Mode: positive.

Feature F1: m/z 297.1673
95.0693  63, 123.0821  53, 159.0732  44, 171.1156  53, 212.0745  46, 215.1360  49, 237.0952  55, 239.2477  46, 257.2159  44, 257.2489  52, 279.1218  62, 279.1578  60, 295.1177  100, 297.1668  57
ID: Mass differences fit H2O to 279.1578. Fragments with one fitting formula: 123.0821 C8H11O+. No formula scored well. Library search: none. Retention time: 3.2 min.

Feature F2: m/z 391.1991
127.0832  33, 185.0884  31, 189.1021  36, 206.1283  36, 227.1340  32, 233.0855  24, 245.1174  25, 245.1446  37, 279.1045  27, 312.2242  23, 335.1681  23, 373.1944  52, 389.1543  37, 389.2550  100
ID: Tentative composition C19H27N4O5+. This spectrum alone may not be enough to confirm it. (p = 0.57). Retention time: 3.7 min.
Peak formulas, by exact mass: m/z 189.1021 C11H13N2O+; m/z 206.1283 C11H16N3O+; m/z 227.1340 C6H19N4O5+; m/z 245.1174 C15H17O3+; m/z 335.1681 C16H23N4O4+
Possible structures for C19H26N4O5 [M+H]+ (probability): NCCCCC(NC(=O)CC1NC(=O)C(Cc2ccccc2)NC1=O)C(=O)O (in silico) 10%; something else 90%

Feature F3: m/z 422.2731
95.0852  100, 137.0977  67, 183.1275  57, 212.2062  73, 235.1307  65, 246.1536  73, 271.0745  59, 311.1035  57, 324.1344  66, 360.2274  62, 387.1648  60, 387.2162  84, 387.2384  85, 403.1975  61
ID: Ion formula C20H40NO8+; adduct and structure open. This ion alone may not settle the call. Some main peaks are unassigned, so the spectrum may be mixed. Retention time: 4.2 min.

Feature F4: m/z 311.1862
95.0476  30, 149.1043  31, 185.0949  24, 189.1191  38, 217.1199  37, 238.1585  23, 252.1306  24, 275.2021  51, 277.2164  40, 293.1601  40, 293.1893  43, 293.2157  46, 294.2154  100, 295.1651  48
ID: Tentative composition C17H27O5+. This spectrum alone may not be enough to confirm it. Some main peaks are unassigned, so the spectrum may be mixed. Retention time: 4.4 min.

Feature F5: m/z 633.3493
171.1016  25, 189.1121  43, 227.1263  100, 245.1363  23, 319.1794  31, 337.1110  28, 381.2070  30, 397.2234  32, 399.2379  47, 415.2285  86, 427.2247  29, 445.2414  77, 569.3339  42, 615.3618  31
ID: Mass differences fit CH2O2 + H2O to 569.3339. No formula scored well. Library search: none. Retention time: 5.0 min.

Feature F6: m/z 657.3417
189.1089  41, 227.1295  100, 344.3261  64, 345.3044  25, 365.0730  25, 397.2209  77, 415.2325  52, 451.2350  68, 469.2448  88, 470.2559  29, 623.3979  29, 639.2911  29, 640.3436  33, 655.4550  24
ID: No formula scored well. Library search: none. Retention time: 5.4 min.

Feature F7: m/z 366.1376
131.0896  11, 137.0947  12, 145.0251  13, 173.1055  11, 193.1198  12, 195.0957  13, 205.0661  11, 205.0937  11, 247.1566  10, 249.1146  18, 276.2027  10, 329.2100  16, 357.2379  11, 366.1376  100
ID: No formula scored well. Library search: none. Retention time: 5.4 min.

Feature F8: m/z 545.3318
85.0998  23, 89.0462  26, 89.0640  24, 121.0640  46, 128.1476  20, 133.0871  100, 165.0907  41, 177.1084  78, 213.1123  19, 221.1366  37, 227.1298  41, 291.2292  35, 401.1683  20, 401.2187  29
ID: Fragments with one fitting formula: 85.0998 C6H13+. No formula scored well. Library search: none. Retention time: 6.2 min.

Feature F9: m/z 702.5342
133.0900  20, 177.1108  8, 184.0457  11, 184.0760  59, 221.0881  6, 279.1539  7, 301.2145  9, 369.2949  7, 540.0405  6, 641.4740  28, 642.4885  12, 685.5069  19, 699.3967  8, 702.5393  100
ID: Mass differences fit NH3 to 685.5069. Formula candidates: C39H77NO7P+ 0.14. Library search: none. Retention time: 6.8 min.

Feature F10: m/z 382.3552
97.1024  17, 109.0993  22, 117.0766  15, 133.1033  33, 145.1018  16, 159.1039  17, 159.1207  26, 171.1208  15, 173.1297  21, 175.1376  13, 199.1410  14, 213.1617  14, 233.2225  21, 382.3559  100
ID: Fragments with one fitting formula: 145.1018 C11H13+, 97.1024 C7H13+. No formula scored well. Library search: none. Retention time: 6.9 min.

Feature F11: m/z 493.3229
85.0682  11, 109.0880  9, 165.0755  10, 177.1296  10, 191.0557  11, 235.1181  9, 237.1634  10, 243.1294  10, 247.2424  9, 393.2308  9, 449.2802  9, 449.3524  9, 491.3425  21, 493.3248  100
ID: Tentative composition C30H46NaO4+. This ion alone may not settle the call. Retention time: 7.3 min.

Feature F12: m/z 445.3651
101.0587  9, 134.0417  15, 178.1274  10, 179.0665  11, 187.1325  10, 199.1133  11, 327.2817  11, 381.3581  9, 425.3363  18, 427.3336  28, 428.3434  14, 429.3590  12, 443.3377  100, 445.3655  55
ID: Mass differences fit NH3 to 428.3434. No formula scored well. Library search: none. Retention time: 7.3 min.

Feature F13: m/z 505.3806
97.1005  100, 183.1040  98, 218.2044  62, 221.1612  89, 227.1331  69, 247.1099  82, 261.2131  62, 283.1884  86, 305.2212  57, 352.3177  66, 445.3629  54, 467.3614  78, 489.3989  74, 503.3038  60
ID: Mass differences fit C2H4O2 to 445.3629. Fragments with one fitting formula: 97.1005 C7H13+. No formula scored well. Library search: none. Retention time: 8.8 min.

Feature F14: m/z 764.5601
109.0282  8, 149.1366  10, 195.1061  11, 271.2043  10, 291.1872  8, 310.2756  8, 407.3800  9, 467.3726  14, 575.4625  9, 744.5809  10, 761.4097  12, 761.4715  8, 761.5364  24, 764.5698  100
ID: Tentative composition C42H79NNaO9+. This ion alone may not settle the call. (p = 0.76). Retention time: 9.0 min.
Peak formulas, by exact mass: m/z 109.0282 C6H5O2+; m/z 310.2756 C19H36NO2+; m/z 764.5698 C42H79NNaO9+ (precursor)

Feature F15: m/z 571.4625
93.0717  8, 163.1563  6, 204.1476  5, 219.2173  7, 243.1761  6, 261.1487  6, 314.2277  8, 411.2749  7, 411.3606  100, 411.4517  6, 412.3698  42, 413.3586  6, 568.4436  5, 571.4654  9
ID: Fragments with one fitting formula: 163.1563 C6H19N4O+, 93.0717 C7H9+. No formula scored well. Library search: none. Retention time: 9.4 min.

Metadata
Organism: Homo sapiens
Instrument: maXis
Study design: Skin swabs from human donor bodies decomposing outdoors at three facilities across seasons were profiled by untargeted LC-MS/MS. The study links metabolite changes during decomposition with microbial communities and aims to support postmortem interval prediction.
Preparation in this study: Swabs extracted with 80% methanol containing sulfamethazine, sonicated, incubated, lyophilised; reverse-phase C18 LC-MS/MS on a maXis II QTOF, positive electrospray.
Clinical group: deceased
Material: skin swab
Treatment: decomposition of donor body outdoors
Extract: 80% methanol
Method: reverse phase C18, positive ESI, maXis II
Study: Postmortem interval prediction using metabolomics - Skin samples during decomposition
